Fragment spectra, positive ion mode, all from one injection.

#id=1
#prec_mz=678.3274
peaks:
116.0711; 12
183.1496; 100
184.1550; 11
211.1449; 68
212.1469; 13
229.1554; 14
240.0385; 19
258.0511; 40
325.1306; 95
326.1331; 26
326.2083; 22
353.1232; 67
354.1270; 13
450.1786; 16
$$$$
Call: Fragments with one fitting formula: 116.0711 C5H10NO2+. Formula: undetermined. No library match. Observed at 5.3 min.

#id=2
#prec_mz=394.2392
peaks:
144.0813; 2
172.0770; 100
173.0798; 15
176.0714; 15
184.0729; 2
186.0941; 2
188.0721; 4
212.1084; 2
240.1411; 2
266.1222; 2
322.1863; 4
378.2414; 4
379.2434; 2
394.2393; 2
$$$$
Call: Tentative composition C25H32NO3+. Estimated probability 0.60. Observed at 5.5 min.
Fragment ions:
- 172.0770 = C11H10NO+
- 176.0714 = C10H10NO2+
- 188.0721 = C11H10NO2+
- 394.2393 = C25H32NO3+ precursor

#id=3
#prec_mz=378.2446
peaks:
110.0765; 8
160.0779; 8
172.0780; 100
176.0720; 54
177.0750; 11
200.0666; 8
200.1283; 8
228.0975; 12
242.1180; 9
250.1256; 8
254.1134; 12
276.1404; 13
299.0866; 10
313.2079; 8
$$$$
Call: Tentative composition C25H32NO2+. This ion alone may not settle the call. Some main peaks are unassigned, so the spectrum may be mixed. Observed at 5.6 min.

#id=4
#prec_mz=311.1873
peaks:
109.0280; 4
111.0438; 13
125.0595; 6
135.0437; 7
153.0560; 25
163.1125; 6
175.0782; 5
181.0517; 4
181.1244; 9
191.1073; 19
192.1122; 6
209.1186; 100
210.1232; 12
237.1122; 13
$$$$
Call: C17H27O5+; most likely C17H26O5 as [M+H]+. No structure assigned. Estimated probability 0.87. Observed at 5.6 min.
Fragment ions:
- 109.0280 = C6H5O2+
- 111.0438 = C6H7O2+
- 125.0595 = C7H9O2+
- 135.0437 = C8H7O2+
- 153.0560 = C8H9O3+
- 163.1125 = C11H15O+
- 181.1244 = C11H17O2+
- 191.1073 = C12H15O2+
- 209.1186 = C12H17O3+
- 237.1122 = C13H17O4+ (loss of C4H10O)

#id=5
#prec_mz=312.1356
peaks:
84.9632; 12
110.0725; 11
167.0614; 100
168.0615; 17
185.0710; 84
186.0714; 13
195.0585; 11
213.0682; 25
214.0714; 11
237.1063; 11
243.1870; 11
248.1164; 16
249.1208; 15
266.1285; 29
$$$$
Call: Tentative composition C17H18N3O3+. Estimated probability 0.56. Observed at 5.7 min.
Fragment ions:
- 110.0725 = C5H8N3+
- 167.0614 = C11H7N2+
- 185.0710 = C11H9N2O+
- 213.0682 = C12H9N2O2+ (loss of C5H9NO)
- 248.1164 = C16H14N3+ (loss of CH2O2 + H2O)
- 266.1285 = C16H16N3O+ (loss of CH2O2)
Chance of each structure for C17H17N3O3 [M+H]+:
- 20% CC(C)C(NC(=O)c1cc2c(cn1)[nH]c1ccccc12)C(=O)O
- 80% other

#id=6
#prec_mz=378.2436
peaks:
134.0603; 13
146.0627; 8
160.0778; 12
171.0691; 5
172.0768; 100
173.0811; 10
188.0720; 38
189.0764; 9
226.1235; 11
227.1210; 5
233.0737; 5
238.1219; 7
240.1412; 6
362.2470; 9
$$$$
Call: Tentative composition C25H32NO2+. Estimated probability 0.60. Observed at 5.9 min.
Fragment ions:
- 134.0603 = C8H8NO+
- 172.0768 = C11H10NO+
- 188.0720 = C11H10NO2+
- 226.1235 = C15H16NO+
- 238.1219 = C16H16NO+
- 240.1412 = C16H18NO+
Chance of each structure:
- 14% Auracin R, CC(C)=CCCC(C)=CC=CC(C)=CCc1c(C)n(O)c2ccccc2c1=O as [M+H]+
- 5% Aurachin RE, CC(C)=CC(O)CC(C)=CCCC(C)=CCc1c(C)n(O)c2ccccc2c1=O as [M+H-H2O]+
- 81% other

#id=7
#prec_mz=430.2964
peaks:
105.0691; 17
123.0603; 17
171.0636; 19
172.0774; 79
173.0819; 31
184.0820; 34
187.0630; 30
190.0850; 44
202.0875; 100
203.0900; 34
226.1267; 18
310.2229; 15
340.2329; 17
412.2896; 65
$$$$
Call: Precursor loses H2O to 412.2896. Formula: undetermined. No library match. Observed at 6.1 min.

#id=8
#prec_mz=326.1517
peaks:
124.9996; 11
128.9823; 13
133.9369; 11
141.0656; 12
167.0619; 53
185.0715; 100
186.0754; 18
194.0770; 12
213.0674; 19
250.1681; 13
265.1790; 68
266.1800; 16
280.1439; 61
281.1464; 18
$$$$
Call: C18H20N3O3+; most likely C18H19N3O3 as [M+H]+. No structure assigned. A better scan would help confirm this. Estimated probability 0.86. Observed at 6.1 min.
Fragment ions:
- 124.9996 = C4HN2O3+
- 141.0656 = C6H9N2O2+
- 167.0619 = C11H7N2+
- 185.0715 = C11H9N2O+
- 213.0674 = C12H9N2O2+
- 280.1439 = C17H18N3O+ (loss of CH2O2)
Chance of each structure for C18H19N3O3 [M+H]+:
- 41% CC(C)CC(NC(=O)c1cc2c(cn1)[nH]c1ccccc12)C(=O)O
- 6% CCC(C)C(NC(=O)c1cc2c(cn1)[nH]c1ccccc12)C(=O)O
- 53% other

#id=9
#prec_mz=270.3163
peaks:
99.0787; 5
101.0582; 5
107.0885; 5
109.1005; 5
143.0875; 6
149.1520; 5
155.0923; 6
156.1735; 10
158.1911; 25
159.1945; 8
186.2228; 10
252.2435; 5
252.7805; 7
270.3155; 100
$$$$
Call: Tentative composition C18H40N+. Observed at 6.2 min.

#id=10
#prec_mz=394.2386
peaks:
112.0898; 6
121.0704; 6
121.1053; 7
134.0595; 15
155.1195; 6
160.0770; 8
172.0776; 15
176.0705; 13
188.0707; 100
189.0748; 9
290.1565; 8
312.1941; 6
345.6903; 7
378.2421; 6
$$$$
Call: Tentative composition C25H32NO3+. Estimated probability 0.60. Observed at 6.2 min.
Fragment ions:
- 134.0595 = C8H8NO+
- 160.0770 = C10H10NO+
- 172.0776 = C11H10NO+
- 176.0705 = C10H10NO2+
- 188.0707 = C11H10NO2+
- 290.1565 = C20H20NO+
- 312.1941 = C20H26NO2+ (loss of C5H6O)

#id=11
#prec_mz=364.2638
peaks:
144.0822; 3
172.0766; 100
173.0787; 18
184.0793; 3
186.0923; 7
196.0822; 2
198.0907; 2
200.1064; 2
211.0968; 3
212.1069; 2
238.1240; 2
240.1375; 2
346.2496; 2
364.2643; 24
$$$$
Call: C25H34NO+; most likely C25H33NO as [M+H]+. No structure assigned. Likely class: Prenol lipids. Estimated probability 0.76. Observed at 6.3 min.
Fragment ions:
- 172.0766 = C11H10NO+
- 186.0923 = C12H12NO+
- 364.2643 = C25H34NO+ precursor
Chance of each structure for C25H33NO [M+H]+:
- 14% CC(C)=CCCC(C)=CCCC(C)=CCc1c(C)[nH]c2ccccc2c1=O
- 86% other

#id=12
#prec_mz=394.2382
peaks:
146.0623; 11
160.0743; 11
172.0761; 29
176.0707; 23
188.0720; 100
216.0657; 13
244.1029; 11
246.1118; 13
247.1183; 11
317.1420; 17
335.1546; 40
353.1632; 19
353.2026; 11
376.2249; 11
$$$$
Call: Tentative composition C25H32NO3+. Estimated probability 0.58. Observed at 6.3 min.
Fragment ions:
- 160.0743 = C10H10NO+
- 172.0761 = C11H10NO+
- 176.0707 = C10H10NO2+
- 188.0720 = C11H10NO2+
- 216.0657 = C12H10NO3+
- 246.1118 = C14H16NO3+
- 376.2249 = C25H30NO2+ (loss of H2O)

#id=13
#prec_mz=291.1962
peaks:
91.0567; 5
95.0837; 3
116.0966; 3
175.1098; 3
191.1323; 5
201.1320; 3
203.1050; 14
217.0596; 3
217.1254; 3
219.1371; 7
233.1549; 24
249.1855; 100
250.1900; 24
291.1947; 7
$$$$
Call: Precursor loses C2H2O to 249.1855. Ranked ion formulas (unconfirmed): C18H27O3+ (score 0.78, explains 50%). Assuming C18H27O3+: main product ions: 249.1855 C16H25O2+, 233.1549 C15H21O2+, 219.1371 C14H19O2+, 203.1050 C13H15O2+. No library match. Observed at 6.5 min.

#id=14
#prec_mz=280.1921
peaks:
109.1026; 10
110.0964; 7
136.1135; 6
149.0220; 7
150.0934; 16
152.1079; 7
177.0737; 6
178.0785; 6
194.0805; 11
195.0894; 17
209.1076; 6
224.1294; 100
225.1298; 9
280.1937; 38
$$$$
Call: C16H26NO3+; most likely C16H25NO3 as [M+H]+. No structure assigned. Estimated probability 0.89. Observed at 6.6 min.
Fragment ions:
- 109.1026 = C8H13+
- 110.0964 = C7H12N+
- 136.1135 = C9H14N+
- 149.0220 = C8H5O3+
- 152.1079 = C9H14NO+
- 194.0805 = C10H12NO3+ (loss of C6H14)
- 224.1294 = C12H18NO3+ (loss of C4H8)
- 280.1937 = C16H26NO3+ precursor

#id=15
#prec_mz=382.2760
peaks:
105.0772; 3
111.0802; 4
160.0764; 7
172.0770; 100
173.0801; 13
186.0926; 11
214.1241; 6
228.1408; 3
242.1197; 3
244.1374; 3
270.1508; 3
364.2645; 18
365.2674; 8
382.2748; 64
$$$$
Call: C25H36NO2+; most likely C25H35NO2 as [M+H]+. No structure assigned. Estimated probability 0.78. Observed at 6.8 min.
Fragment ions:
- 111.0802 = C7H11O+
- 160.0764 = C10H10NO+
- 172.0770 = C11H10NO+
- 186.0926 = C12H12NO+
- 214.1241 = C14H16NO+
- 364.2645 = C25H34NO+ (loss of H2O)
- 382.2748 = C25H36NO2+ precursor

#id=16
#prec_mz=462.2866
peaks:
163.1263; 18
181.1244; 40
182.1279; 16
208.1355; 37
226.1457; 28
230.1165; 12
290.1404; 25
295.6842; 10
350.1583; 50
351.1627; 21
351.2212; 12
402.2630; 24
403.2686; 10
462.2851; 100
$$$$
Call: Precursor loses C2H4O2 to 402.2630. Formula: undetermined. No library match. Observed at 7.6 min.

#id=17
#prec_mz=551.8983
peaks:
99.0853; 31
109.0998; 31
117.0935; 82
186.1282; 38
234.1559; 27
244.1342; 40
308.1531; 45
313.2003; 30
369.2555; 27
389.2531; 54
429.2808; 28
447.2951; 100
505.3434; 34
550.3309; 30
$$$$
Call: Formula: undetermined. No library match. Observed at 7.9 min.

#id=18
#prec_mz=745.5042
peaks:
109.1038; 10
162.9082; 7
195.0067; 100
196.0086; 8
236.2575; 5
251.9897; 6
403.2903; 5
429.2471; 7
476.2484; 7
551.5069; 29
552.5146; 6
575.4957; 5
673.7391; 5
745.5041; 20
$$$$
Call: Tentative composition C38H75NaO10P+. Observed at 8.0 min.

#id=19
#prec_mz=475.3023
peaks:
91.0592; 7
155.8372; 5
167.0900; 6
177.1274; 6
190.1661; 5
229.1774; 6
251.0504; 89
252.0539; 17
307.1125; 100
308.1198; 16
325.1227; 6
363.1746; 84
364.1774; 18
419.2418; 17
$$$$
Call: C28H44O4P+; most likely C28H43O4P as [M+H]+. No structure assigned. A better scan would help confirm this. Estimated probability 0.82. Observed at 8.6 min.
Fragment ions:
- 177.1274 = C12H17O+
- 307.1125 = C16H20O4P+
- 363.1746 = C20H28O4P+
Chance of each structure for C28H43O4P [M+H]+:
- 30% bis(2,4-ditert-butylphenyl) hydrogen phosphate, CC(C)(C)c1ccc(OP(=O)(O)Oc2ccc(C(C)(C)C)cc2C(C)(C)C)c(C(C)(C)C)c1
- 6% bis(2,6-ditert-butylphenyl) hydrogen phosphate, CC(C)(C)c1cccc(C(C)(C)C)c1OP(=O)(O)Oc1c(C(C)(C)C)cccc1C(C)(C)C
- 3% CC(C)(C)CC(C)(C)c1ccc(OP(=O)(O)Oc2ccc(C(C)(C)CC(C)(C)C)cc2)cc1
- 3% bis(3,5-ditert-butylphenyl) hydrogen phosphate, CC(C)(C)c1cc(OP(=O)(O)Oc2cc(C(C)(C)C)cc(C(C)(C)C)c2)cc(C(C)(C)C)c1
- 58% other

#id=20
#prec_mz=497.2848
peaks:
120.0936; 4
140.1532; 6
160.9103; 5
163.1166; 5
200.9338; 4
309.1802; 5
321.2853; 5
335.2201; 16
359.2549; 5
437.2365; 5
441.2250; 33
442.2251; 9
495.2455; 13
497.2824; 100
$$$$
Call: Tentative composition C28H43NaO4P+. This ion alone may not settle the call. Observed at 8.6 min.

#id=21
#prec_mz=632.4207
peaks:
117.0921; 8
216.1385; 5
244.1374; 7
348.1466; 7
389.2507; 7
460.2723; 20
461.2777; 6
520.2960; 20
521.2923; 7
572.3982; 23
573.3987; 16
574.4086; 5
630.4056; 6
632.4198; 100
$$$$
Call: Precursor loses C2H4O2 to 572.3982. Formula: undetermined. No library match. Observed at 8.7 min.

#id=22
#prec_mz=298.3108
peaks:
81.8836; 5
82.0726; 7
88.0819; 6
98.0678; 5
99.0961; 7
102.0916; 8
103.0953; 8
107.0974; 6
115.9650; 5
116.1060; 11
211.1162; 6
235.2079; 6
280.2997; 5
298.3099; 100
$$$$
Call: Tentative composition C19H40NO+. Observed at 9.1 min.

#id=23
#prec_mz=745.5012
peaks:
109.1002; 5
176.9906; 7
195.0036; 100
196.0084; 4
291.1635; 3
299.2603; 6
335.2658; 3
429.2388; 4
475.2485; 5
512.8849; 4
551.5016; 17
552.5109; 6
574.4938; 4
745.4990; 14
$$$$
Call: Tentative composition C38H75NaO10P+. Observed at 9.1 min.
Fragment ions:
- 299.2603 = C18H35O3+
- 429.2388 = C20H39NaO6P+
- 745.4990 = C38H75NaO10P+ precursor

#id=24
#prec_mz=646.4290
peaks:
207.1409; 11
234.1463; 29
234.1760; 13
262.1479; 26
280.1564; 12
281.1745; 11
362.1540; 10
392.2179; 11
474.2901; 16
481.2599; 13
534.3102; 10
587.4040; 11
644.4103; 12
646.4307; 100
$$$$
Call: Formula: undetermined. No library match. Observed at 9.3 min.

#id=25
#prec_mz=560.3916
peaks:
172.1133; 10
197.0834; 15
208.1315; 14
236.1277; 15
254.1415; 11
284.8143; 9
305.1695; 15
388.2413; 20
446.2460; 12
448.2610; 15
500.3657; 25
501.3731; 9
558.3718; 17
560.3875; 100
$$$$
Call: Tentative composition C31H55NNaO6+. A better scan would help confirm this. Observed at 9.4 min.

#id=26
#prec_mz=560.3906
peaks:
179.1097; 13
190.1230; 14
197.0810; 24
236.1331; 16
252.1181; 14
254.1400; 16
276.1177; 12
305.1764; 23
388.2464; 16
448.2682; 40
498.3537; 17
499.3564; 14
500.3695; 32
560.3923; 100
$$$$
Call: C31H55NNaO6+; most likely C31H55NO6 as [M+Na]+. No structure assigned. A better scan would help confirm this. Estimated probability 0.73. Observed at 9.4 min.
Fragment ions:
- 190.1230 = C12H16NO+
- 197.0810 = C10H13O4+
- 252.1181 = C11H19NNaO4+
- 254.1400 = C13H20NO4+
- 276.1177 = C13H19NNaO4+
- 305.1764 = C18H25O4+
- 388.2464 = C21H35NNaO4+
- 448.2682 = C23H39NNaO6+
- 500.3695 = C29H51NNaO4+ (loss of C2H4O2)
- 560.3923 = C31H55NNaO6+ precursor

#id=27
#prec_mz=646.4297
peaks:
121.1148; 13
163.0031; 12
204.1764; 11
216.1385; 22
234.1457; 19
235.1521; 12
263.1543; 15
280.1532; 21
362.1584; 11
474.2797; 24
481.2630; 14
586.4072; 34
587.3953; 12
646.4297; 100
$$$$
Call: Precursor loses C2H4O2 to 586.4072. Formula: undetermined. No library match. Observed at 9.4 min.

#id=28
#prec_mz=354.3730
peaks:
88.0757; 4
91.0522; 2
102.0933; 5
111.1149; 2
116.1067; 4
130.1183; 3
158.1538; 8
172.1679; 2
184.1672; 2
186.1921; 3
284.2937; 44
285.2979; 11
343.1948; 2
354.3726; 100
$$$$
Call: C23H48NO+; most likely C23H47NO as [M+H]+. No structure assigned. Likely class: Fatty Acyls. Estimated probability 0.94. Observed at 9.9 min.
Fragment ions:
- 88.0757 = C4H10NO+
- 102.0933 = C5H12NO+
- 116.1067 = C6H14NO+
- 158.1538 = C9H20NO+
- 172.1679 = C10H22NO+
- 284.2937 = C18H38NO+ (loss of C5H10)
- 354.3726 = C23H48NO+ precursor
Chance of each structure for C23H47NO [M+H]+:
- 23% amylamine-C18:0, CCCCCCCCCCCCCCCCCC(=O)NCCCCC
- 13% N-(3-methylbutyl)octadecanamide, CCCCCCCCCCCCCCCCCC(=O)NCCC(C)C
- 9% CCCCCCCCCCCCCCCCCC(=O)NCC(C)CC (in silico)
- 55% other

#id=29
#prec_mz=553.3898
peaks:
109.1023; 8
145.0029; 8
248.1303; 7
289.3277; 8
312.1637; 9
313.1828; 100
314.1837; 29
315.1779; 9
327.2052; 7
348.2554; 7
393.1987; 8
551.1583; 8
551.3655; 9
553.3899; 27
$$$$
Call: Tentative composition C30H58NaO5S+. A better scan would help confirm this. Estimated probability 0.68. Observed at 10.4 min.
Fragment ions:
- 109.1023 = C8H13+
- 553.3899 = C30H58NaO5S+ precursor
Chance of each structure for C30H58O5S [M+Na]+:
- 24% Didodecyl 3,3'-sulphinylbispropionate, CCCCCCCCCCCCOC(=O)CC[S+]([O-])CCC(=O)OCCCCCCCCCCCC
- 76% other

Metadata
Source given for the study: environmental samples
Mass spectrometer: maXis
Preparation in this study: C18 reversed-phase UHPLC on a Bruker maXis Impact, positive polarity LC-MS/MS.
Setting: cave
Material: bacterial isolate
Project: Cave Bacteria Metabolic Profiling
Tags: Cave Bacteria
